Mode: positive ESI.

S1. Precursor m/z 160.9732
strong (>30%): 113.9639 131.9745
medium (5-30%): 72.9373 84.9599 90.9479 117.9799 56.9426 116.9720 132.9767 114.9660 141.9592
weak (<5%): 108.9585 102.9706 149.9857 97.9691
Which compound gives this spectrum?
Reads as inorganic or metal-containing ion. Estimated probability 0.80. RT 0.5 min.

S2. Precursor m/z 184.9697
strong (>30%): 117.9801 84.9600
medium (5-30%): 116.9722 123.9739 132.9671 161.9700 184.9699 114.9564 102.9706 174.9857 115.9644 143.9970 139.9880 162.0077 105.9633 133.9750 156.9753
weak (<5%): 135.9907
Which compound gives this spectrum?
Reads as inorganic or metal-containing ion. Estimated probability 0.80. RT 0.6 min.

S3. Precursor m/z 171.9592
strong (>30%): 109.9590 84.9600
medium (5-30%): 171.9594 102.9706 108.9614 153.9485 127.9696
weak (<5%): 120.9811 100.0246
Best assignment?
Reads as inorganic or metal-containing ion. Estimated probability 0.80. RT 0.6 min.

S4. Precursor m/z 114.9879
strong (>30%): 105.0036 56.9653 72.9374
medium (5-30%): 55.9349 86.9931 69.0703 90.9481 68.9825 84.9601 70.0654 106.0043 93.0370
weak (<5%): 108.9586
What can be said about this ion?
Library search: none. No formula scored well. Precursor loses CO to 86.9931, CH2O2 to 68.9825. RT 0.6 min.

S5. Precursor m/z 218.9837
strong (>30%): 218.9841 [C7H4N2NaO3S+ precursor]
medium (5-30%): 84.9601 172.9525 190.9892 [C6H4N2NaO2S+ (loss of CO)] 190.9635 200.9732 154.9423
weak (<5%): 102.9704 208.9645 59.9135 143.9762 [C4H2NO3S+ (loss of C3H2NNa)] 120.9808 67.0729 50.0501 130.8253
Which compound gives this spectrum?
Tentative composition C7H4N2NaO3S+. This spectrum alone may not be enough to confirm it. Estimated probability 0.69. RT 0.6 min.

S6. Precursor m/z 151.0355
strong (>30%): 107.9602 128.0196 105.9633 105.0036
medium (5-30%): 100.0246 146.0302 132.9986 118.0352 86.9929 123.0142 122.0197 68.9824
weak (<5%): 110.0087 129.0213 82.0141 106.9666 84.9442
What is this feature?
Probably not a sample metabolite as such: magnesium adduct ion, MgC5H7N2O2+. Estimated probability 0.60. RT 0.6 min.

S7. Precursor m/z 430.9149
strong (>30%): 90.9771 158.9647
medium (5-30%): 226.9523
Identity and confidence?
Probably not a sample metabolite as such: salt cluster ion, C6H6O12Na7+. Estimated probability 0.84. RT 0.7 min.

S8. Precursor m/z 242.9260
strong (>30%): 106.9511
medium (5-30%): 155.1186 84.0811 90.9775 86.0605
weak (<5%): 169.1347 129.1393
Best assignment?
Reads as inorganic or metal-containing ion. Estimated probability 0.80. RT 0.7 min.

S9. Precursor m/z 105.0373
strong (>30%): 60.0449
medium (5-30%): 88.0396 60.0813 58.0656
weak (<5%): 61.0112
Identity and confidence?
The ion is C4H9OS+. This scan alone may not settle the call. Some main peaks are unassigned, so the spectrum may be mixed. RT 0.7 min.

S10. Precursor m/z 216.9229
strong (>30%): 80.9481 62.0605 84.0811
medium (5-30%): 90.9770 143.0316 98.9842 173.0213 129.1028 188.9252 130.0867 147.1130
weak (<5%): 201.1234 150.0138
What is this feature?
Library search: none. No formula scored well. RT 0.7 min.

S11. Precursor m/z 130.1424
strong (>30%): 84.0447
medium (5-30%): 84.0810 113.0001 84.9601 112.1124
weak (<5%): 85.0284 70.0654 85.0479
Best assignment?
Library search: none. No formula scored well. RT 0.7 min.

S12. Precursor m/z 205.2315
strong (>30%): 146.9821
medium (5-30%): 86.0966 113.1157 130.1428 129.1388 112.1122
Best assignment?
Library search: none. No formula scored well. RT 0.7 min.

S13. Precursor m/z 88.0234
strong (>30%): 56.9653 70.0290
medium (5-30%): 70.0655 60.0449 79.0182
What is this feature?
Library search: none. No formula scored well. RT 0.7 min.

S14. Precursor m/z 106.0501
strong (>30%): 60.0449 [C2H6NO+ (loss of CH2O2)] 88.0760 70.0654
medium (5-30%): 88.0396 [C3H6NO2+ (loss of H2O)]
Which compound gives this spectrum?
Likely SERINE, NC(CO)C(=O)O (C3H7NO3, [M+H]+). Estimated probability 0.85. RT 0.7 min.
Chance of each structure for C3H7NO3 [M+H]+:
85% SERINE, NC(CO)C(=O)O
15% something else

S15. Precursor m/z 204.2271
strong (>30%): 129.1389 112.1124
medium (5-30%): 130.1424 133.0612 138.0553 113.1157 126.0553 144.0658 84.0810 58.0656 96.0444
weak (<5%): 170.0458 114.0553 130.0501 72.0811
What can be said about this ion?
The ion is C10H27N4+. What was isolated is the M+1 isotope of that ion. RT 0.7 min.

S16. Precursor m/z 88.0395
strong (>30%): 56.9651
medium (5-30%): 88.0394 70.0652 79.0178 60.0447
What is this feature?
Tentative composition C3H6NO2+. Some main peaks are unassigned, so the spectrum may be mixed. RT 0.8 min.

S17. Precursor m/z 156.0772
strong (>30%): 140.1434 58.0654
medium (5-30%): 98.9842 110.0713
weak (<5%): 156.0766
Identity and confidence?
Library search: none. No formula scored well. Precursor loses CH2O2 to 110.0713. RT 0.8 min.

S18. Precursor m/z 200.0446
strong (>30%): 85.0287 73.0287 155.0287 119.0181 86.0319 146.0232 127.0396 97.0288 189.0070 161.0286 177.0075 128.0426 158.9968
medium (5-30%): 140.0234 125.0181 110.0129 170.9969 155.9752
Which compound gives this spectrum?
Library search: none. No formula scored well. Precursor loses C2H4O2 to 140.0234. RT 0.8 min.

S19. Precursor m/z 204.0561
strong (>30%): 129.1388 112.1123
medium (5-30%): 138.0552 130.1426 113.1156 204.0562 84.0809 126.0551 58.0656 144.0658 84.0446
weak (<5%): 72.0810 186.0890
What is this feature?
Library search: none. No formula scored well. RT 0.8 min.

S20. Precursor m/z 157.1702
strong (>30%): 157.1702 [C9H21N2+ precursor] 140.1436 [C9H18N+ (loss of NH3)] 58.0655 [C3H8N+ (loss of C6H13N)]
medium (5-30%): 111.9686 129.9791 125.0027 97.0078 141.1472
weak (<5%): 106.9925 149.0125 70.9420 88.9525
Best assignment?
Tentatively 4-Amino-2,2,6,6-tetramethylpyridine, CC1(C)CC(N)CC(C)(C)N1 or a related isomer (C9H20N2, [M+H]+). Estimated probability 0.56. RT 0.8 min.
Chance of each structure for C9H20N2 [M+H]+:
24% 4-Amino-2,2,6,6-tetramethylpyridine, CC1(C)CC(N)CC(C)(C)N1
76% something else

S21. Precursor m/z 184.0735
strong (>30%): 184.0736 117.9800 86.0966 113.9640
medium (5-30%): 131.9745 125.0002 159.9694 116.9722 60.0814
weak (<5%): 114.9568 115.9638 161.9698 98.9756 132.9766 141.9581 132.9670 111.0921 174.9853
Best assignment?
The ion is C5H15NO4P+. RT 0.8 min.

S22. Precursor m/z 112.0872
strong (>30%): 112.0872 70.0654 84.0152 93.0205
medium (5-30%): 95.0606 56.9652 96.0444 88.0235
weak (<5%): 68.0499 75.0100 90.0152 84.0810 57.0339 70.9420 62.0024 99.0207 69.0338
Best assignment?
Tentative composition C5H10N3+. RT 0.8 min.

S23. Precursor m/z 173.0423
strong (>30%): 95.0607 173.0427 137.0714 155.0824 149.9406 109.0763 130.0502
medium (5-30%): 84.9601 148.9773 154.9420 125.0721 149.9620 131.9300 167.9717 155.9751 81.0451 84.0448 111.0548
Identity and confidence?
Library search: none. No formula scored well. RT 0.9 min.

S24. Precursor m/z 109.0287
strong (>30%): 81.0337 [C5H5O+ (loss of CO)] 53.0390 [C4H5+ (loss of C2O2)]
medium (5-30%): 97.0081 109.0291 [C6H5O2+ precursor] 105.0033 89.0433 87.8832 76.0110
Which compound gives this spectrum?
C6H5O2+; most likely C6H4O2 as [M+H]+. No structure assigned. Estimated probability 0.90. RT 0.9 min.
Chance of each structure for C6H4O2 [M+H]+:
28% 1,4-benzoquinone, O=C1C=CC(=O)C=C1
72% something else

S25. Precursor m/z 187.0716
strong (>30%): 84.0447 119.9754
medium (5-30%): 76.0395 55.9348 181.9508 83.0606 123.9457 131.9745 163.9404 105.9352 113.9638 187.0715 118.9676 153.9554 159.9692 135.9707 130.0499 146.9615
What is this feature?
The ion is C7H11N2O4+. RT 0.9 min.

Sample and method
Run type: pooled QC
Method: positive mode, data-dependent MS2, Q Exactive
Title: Metabolomics Workbench ST000288 - GNPS - Metabolomic profiling of AML Cell Lines
